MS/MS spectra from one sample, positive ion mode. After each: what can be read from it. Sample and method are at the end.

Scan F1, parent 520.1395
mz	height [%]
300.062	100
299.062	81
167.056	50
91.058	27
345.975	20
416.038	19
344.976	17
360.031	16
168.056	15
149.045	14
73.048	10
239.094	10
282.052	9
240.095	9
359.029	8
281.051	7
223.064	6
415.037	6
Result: Likely siloxane background ion. Confidence 0.95. RT 0.9 min.

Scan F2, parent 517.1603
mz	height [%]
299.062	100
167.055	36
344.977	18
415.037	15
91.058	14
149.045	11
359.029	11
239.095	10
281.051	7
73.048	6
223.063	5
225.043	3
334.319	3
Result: Likely siloxane background ion. Confidence 0.95. RT 1.0 min.

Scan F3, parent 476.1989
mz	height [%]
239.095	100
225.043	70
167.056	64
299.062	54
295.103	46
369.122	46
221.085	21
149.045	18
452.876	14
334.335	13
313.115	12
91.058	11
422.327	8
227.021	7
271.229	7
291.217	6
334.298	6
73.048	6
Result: Likely siloxane background ion. Confidence 0.95. RT 1.1 min.

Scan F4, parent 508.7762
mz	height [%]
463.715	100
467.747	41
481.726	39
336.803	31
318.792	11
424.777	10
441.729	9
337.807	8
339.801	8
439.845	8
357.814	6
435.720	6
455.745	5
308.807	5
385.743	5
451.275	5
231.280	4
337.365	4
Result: Likely inorganic or metal-containing ion. Confidence 0.65. RT 1.2 min.

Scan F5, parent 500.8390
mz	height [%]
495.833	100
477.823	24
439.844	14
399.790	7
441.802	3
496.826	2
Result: Likely inorganic or metal-containing ion. Confidence 0.80. RT 1.3 min.

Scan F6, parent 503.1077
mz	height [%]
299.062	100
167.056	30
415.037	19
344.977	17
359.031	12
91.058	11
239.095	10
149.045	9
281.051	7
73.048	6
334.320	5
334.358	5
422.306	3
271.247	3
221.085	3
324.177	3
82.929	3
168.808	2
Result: Likely siloxane background ion. Confidence 0.95. RT 1.6 min.

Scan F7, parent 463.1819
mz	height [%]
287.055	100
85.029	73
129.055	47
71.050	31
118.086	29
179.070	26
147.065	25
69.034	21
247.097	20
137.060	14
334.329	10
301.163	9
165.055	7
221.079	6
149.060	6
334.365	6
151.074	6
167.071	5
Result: Fragments: 179.070 C10H11O3+, 129.055 C6H9O3+, 85.029 C4H5O2+, 71.050 C4H7O+. The ion is C20H31O12+. Confidence 1.00. RT 1.9 min.

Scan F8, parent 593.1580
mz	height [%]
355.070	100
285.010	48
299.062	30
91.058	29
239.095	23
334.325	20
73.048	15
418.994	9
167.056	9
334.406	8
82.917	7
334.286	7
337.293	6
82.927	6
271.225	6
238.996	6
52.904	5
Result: Likely siloxane background ion. Confidence 0.95. RT 2.2 min.

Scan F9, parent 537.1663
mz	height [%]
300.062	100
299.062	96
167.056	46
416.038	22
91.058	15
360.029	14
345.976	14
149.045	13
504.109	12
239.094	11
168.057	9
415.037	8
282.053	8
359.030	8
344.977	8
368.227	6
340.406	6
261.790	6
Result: Likely siloxane background ion. Confidence 0.95. RT 3.1 min.

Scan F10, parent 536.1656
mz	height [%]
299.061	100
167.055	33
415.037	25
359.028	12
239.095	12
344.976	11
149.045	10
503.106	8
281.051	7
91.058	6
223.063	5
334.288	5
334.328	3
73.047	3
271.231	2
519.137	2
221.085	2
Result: Likely siloxane background ion. Confidence 0.95. RT 3.4 min.

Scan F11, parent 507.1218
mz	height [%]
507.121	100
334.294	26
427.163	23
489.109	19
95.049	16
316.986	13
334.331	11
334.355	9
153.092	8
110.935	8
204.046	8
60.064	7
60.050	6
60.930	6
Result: No annotation. RT 3.8 min.

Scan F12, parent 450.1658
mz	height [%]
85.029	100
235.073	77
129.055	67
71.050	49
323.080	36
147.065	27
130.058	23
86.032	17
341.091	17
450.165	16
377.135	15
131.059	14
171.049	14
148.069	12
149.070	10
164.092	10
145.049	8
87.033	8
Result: Unassigned. RT 4.3 min.

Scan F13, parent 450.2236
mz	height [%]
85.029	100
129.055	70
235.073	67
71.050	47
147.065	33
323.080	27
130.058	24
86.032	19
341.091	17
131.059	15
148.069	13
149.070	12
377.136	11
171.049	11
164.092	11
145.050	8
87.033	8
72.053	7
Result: Unassigned. RT 4.3 min.

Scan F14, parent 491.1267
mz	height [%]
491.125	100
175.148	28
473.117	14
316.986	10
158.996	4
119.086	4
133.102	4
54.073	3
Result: Tentative formulas, best first: C26H23N2O6S+ (92% of fragment height); C29H20ClN4O2+ (92% of fragment height). Losses from the precursor: H2O to 473.117. RT 4.4 min.

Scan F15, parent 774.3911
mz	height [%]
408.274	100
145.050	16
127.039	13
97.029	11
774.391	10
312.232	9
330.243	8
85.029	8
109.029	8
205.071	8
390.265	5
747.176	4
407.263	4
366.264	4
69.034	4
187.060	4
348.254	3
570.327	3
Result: C37H60NO16+; most likely C37H59NO16 as [M+H]+. No structure assigned. Confidence 0.83. RT 4.6 min.

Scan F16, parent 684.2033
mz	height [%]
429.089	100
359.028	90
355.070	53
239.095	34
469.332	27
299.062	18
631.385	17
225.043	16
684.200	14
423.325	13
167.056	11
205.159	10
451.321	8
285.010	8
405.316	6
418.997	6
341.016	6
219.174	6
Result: Likely siloxane background ion. Confidence 0.95. RT 5.0 min.

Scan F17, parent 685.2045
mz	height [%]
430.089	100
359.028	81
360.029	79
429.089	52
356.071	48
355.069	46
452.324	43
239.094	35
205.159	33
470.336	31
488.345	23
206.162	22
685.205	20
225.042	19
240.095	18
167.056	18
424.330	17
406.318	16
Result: Likely siloxane background ion. Confidence 0.95. RT 5.3 min.

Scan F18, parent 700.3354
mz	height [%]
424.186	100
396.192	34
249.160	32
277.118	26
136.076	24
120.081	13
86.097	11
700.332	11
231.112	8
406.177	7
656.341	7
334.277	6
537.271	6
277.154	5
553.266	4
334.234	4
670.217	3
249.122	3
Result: C38H46N5O8+; most likely C38H45N5O8 as [M+H]+. No structure assigned. Confidence 0.89. RT 5.5 min.

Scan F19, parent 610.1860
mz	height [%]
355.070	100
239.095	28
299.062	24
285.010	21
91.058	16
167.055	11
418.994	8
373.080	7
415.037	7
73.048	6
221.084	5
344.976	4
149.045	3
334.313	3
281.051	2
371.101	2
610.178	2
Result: Likely siloxane background ion. Confidence 0.95. RT 6.2 min.

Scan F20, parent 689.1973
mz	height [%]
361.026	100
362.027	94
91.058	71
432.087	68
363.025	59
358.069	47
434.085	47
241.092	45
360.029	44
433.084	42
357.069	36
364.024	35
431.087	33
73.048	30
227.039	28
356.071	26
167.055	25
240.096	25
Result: Unassigned. RT 7.5 min.

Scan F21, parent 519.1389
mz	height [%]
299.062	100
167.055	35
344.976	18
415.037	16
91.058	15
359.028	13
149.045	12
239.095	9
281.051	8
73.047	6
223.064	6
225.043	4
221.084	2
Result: Likely siloxane background ion. Confidence 0.95. RT 7.8 min.

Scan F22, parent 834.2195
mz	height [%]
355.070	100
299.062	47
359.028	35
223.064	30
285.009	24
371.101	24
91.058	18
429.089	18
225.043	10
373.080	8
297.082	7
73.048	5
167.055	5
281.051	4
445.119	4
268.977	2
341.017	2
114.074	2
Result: Likely siloxane background ion. Confidence 0.95. RT 8.0 min.

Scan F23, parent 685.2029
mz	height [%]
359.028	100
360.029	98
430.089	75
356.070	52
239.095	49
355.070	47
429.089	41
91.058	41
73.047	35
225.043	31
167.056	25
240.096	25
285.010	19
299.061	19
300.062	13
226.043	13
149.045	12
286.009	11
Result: Likely siloxane background ion. Confidence 0.95. RT 8.1 min.

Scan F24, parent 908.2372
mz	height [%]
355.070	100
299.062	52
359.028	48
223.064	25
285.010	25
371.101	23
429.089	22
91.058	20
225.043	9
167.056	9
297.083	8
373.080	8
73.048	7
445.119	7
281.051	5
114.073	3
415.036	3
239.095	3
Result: Likely siloxane background ion. Confidence 0.95. RT 8.1 min.

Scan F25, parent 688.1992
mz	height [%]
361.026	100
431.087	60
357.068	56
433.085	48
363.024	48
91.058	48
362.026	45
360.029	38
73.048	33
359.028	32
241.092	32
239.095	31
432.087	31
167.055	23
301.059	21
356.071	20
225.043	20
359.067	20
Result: No confident match or formula. RT 8.1 min.

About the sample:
Source: Althaea officinalis
Acquired on: Orbitrap Fusion
Study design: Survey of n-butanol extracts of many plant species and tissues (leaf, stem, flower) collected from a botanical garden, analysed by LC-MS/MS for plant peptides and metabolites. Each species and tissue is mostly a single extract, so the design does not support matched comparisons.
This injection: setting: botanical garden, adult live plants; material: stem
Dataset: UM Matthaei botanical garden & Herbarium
